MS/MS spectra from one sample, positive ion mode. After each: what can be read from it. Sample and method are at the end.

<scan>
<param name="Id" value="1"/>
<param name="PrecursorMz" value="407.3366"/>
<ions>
<pt x="85.101" y="145" annotation="C6H13+"/>
<pt x="89.059" y="987"/>
<pt x="133.085" y="845"/>
<pt x="177.111" y="191"/>
<pt x="213.220" y="112" annotation="C14H29O+"/>
<pt x="239.148" y="527" annotation="C10H23O6+"/>
<pt x="257.246" y="186" annotation="C16H33O2+"/>
<pt x="301.273" y="112" annotation="C18H37O3+"/>
<pt x="373.203" y="256"/>
<pt x="407.337" y="999" annotation="C22H47O6+ (precursor)"/>
</ions>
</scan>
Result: [M+H]+ of C22H46O6; a weak lead is Laureth-5, CCCCCCCCCCCCOCCOCCOCCOCCOCCO or something close to it. Class: Organooxygen compounds. (p = 0.66). It comes off at 6.5 min.
Candidates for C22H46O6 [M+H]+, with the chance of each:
- 66% Laureth-5, CCCCCCCCCCCCOCCOCCOCCOCCOCCO
- 4% CCCCCCCCCC(C)COCCOCCOCCOCCOCCO
- 3% CCCCCCCC(C)CCCOCCOCCOCCOCCOCCO
- 3% CCCCCCCCC(C)CCOCCOCCOCCOCCOCCO
- 3% CCCCCCC(C)CCCCOCCOCCOCCOCCOCCO
- 21% other

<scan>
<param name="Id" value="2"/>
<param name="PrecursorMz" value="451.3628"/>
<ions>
<pt x="85.101" y="126" annotation="C6H13+"/>
<pt x="89.059" y="994"/>
<pt x="133.085" y="894"/>
<pt x="169.195" y="176" annotation="C12H25+"/>
<pt x="177.112" y="471"/>
<pt x="213.221" y="134" annotation="C14H29O+"/>
<pt x="257.248" y="281" annotation="C16H33O2+"/>
<pt x="283.173" y="521" annotation="C12H27O7+"/>
<pt x="417.228" y="192"/>
<pt x="451.363" y="999" annotation="C24H51O7+ (precursor)"/>
</ions>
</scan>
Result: [M+H]+ of C24H50O7; a weak lead is Hexaethylene glycol monododecyl ether, CCCCCCCCCCCCOCCOCCOCCOCCOCCOCCO or something close to it. Class: Organooxygen compounds. (p = 0.54). It comes off at 6.5 min.
Candidates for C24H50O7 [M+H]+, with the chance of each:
- 54% Hexaethylene glycol monododecyl ether, CCCCCCCCCCCCOCCOCCOCCOCCOCCOCCO
- 46% other

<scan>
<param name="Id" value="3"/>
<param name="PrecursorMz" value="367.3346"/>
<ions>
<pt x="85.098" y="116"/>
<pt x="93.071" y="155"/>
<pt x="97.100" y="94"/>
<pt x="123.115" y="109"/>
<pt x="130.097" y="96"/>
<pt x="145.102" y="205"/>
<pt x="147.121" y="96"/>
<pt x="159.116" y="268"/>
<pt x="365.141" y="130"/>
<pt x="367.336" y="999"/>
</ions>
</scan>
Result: Tentative composition C27H43+. A better scan would help confirm this. It comes off at 6.5 min.

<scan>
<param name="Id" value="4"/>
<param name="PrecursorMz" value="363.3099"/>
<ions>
<pt x="89.059" y="818"/>
<pt x="99.117" y="82" annotation="C7H15+"/>
<pt x="107.071" y="105"/>
<pt x="127.148" y="82" annotation="C9H19+"/>
<pt x="133.085" y="636"/>
<pt x="169.193" y="121"/>
<pt x="177.110" y="179"/>
<pt x="195.122" y="913" annotation="C8H19O5+"/>
<pt x="196.125" y="98"/>
<pt x="363.311" y="999" annotation="C20H43O5+ (precursor)"/>
</ions>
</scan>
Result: [M+H]+ of C20H42O5; a weak lead is 3,6,9,12-Tetraoxatetracosan-1-ol, CCCCCCCCCCCCOCCOCCOCCOCCO or something close to it. Class: Organooxygen compounds. (p = 0.58). It comes off at 6.5 min.
Candidates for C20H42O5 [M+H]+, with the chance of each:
- 41% 3,6,9,12-Tetraoxatetracosan-1-ol, CCCCCCCCCCCCOCCOCCOCCOCCO
- 59% other

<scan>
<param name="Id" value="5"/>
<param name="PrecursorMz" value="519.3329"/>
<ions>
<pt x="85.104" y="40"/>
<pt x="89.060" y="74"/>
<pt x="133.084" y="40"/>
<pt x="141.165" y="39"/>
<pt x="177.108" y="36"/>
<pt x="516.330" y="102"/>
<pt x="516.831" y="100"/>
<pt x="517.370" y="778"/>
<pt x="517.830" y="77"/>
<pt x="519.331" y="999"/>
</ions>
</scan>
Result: Tentative composition C30H47O7+. The call may need more than this one scan. It comes off at 6.5 min.

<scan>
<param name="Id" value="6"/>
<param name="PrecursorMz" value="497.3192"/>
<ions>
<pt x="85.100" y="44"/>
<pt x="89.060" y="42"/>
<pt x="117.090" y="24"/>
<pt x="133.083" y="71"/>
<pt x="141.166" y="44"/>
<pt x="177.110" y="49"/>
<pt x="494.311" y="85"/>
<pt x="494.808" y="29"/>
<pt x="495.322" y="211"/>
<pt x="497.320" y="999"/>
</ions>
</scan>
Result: Low-mass fragments fit 85.100 C6H13+. It comes off at 6.5 min.

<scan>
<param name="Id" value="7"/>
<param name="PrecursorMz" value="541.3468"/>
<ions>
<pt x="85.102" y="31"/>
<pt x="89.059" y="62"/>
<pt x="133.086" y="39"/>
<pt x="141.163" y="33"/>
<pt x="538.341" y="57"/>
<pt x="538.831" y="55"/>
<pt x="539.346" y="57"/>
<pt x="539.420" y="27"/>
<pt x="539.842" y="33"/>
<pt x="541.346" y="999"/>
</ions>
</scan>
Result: Low-mass fragments fit 141.163 C10H21+, 133.086 C6H13O3+, 89.059 C4H9O2+. Possible markers: 133.086 (polyethylene glycol unit), 89.059 (polyethylene glycol unit). It comes off at 6.5 min.

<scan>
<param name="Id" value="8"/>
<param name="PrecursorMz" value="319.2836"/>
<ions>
<pt x="85.101" y="207" annotation="C6H13+"/>
<pt x="86.102" y="71"/>
<pt x="89.059" y="999"/>
<pt x="99.119" y="66"/>
<pt x="107.069" y="61" annotation="C4H11O3+"/>
<pt x="113.965" y="66"/>
<pt x="133.085" y="337"/>
<pt x="151.095" y="819" annotation="C6H15O4+"/>
<pt x="317.209" y="87"/>
<pt x="319.287" y="169" annotation="C18H39O4+ (precursor)"/>
</ions>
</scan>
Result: Likely formula C18H38O4 ([M+H]+, ion C18H39O4+). A better scan would help confirm this. (p = 0.78). It comes off at 6.5 min.
